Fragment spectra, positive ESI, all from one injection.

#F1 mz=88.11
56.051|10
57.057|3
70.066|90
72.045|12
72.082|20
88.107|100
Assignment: Not annotated. It comes off at 1324 s.

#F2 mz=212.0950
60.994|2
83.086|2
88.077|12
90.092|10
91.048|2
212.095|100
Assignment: By mass alone: 90.092 C4H12NO+, 88.077 C4H10NO+, 83.086 C6H11+. It comes off at 1325 s.

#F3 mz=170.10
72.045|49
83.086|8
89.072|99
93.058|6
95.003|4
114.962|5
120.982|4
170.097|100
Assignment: By mass alone: 89.072 C3H9N2O+, 83.086 C6H11+. It comes off at 1325 s.

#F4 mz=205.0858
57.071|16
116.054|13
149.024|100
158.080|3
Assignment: By mass alone: 57.071 C4H9+. It comes off at 1335 s.

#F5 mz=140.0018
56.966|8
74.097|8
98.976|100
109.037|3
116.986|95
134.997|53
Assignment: Likely inorganic or metal-containing ion. Estimated probability 0.80. It comes off at 1336 s.

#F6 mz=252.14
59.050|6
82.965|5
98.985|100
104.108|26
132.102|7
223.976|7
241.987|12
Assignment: By mass alone: 104.108 C5H14NO+, 59.050 C3H7O+. Possible markers: 104.108 (choline). It comes off at 1337 s.

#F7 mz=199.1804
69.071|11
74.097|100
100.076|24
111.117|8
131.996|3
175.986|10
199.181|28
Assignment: By mass alone: 111.117 C8H15+, 74.097 C4H12N+, 69.071 C5H9+. It comes off at 1337 s.

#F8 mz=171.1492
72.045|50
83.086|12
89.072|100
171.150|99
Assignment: By mass alone: 89.072 C3H9N2O+, 83.086 C6H11+, 72.045 C3H6NO+. It comes off at 1354 s.

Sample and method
Organism: Rhodospirillales_bacterium
Mass spectrometer: Q Exactive
Preparation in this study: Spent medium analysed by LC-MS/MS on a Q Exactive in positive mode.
Method: Q Exactive, positive mode, LC-MS/MS
Material: spent medium
Treatment: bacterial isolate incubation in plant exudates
Strain: URHD0017
Title: Avena isolates exudates uptake
